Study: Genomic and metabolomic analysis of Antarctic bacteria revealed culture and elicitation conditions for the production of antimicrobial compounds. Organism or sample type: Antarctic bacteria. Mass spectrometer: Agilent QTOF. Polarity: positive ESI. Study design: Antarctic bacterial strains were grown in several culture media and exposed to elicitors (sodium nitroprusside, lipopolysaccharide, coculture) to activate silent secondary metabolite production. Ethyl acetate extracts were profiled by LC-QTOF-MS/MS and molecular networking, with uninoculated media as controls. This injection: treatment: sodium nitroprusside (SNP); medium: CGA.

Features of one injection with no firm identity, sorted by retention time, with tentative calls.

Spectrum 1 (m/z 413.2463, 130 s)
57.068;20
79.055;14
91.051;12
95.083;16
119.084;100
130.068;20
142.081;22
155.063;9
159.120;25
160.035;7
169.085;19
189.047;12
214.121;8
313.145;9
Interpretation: Small ions: 79.055 C6H7+, 57.068 C4H9+. Formula candidates: C21H37N2O4S+ 0.16. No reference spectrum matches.

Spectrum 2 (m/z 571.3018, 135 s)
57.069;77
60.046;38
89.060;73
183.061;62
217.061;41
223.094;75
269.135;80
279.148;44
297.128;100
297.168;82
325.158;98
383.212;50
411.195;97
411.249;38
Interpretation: Small ions: 89.060 C4H9O2+, 60.046 C2H6NO+, 57.069 C4H9+. Possible markers: 89.060 (polyethylene glycol unit). Formula: undetermined. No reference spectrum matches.

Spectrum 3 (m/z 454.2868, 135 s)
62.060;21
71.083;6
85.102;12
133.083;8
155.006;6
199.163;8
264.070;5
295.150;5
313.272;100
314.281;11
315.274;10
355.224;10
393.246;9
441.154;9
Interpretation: Tentatively the lipid LPE 16:0 (C21H44NO7P, [M+H]+). This scan alone may not settle the call.
Assigned peaks: 62.060 C2H8NO+ | 85.102 C6H13+ | 313.272 C19H37O3+ | 355.224 C16H36O6P+ (loss of C5H9NO)

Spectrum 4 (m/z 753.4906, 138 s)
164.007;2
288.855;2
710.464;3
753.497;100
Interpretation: Best ion formula, uncertain: C36H74NaO14+. Another ion of the same compound would help confirm this.

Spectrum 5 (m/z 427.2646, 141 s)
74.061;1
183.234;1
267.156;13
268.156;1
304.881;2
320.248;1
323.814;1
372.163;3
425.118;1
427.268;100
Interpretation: Best ion formula, uncertain: C21H40NaO7+. This scan alone may not settle the call.
Assigned peaks: 267.156 C13H24NaO4+ | 427.268 C21H40NaO7+ precursor

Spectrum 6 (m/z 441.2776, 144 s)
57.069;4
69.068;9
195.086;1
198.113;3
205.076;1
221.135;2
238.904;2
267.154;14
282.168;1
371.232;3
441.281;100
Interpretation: Small ions: 69.068 C5H9+, 57.069 C4H9+. Formula: undetermined. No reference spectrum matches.

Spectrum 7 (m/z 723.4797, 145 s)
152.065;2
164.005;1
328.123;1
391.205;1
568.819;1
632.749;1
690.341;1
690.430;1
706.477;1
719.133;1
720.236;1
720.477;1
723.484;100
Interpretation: Best ion formula, uncertain: C35H72NaO13+. Another ion of the same compound would help confirm this.

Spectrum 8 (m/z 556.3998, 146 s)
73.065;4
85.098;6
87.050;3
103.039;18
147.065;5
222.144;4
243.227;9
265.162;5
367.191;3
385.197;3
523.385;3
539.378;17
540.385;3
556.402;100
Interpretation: Likely CCCCCCCCCCCOCCOCCOCCOCCOCCOCCOCCOCC(=O)O or a close isomer (C27H54O10, [M+NH4]+). Class: Carboxylic acids and derivatives. This scan alone may not settle the call.
Possible structures for C27H54O10 [M+NH4]+ (probability): CCCCCCCCCCCOCCOCCOCCOCCOCCOCCOCCOCC(=O)O: 0.70 | something else: 0.30
Assigned peaks: 73.065 C4H9O+ | 103.039 C4H7O3+ | 147.065 C6H11O4+ | 265.162 C12H25O6+ | 539.378 C27H55O10+ (loss of NH3) | 556.402 C27H58NO10+ precursor

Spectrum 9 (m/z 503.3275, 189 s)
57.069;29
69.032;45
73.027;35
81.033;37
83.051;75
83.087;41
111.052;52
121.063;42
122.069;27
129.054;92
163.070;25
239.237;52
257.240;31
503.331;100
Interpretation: Small ions: 73.027 C3H5O2+, 57.069 C4H9+. Formula: undetermined. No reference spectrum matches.

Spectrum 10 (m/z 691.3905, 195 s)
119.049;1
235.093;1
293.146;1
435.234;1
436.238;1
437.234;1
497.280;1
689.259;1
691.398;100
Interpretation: Best ion formula, uncertain: C40H60KO7+. Another ion of the same compound would help confirm this.
Assigned peaks: 119.049 C8H7O+ | 435.234 C24H35O7+ | 437.234 C27H33O5+ | 497.280 C32H42KO2+ | 691.398 C40H60KO7+ precursor

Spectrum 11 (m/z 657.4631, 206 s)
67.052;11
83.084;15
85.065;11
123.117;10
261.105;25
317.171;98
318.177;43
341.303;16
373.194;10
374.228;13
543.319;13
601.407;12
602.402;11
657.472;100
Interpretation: Small ions: 123.117 C9H15+, 83.084 C6H11+. Formula: undetermined. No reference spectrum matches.

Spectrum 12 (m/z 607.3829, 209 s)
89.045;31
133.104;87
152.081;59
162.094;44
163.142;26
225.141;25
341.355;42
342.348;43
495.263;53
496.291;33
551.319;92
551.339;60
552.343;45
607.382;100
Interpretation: Neutral losses: C4H8 to 551.319. Small ions: 163.142 C7H19N2O2+. Formula: undetermined. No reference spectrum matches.

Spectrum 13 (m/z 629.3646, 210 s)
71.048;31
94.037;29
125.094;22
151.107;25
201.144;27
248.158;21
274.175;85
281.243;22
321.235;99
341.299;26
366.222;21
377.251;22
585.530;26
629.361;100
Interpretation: Formula: undetermined. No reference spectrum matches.

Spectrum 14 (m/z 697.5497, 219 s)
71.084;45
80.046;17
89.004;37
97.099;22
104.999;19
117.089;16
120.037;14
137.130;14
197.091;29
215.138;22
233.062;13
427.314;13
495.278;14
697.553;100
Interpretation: Small ions: 97.099 C7H13+. Formula: undetermined. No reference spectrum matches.
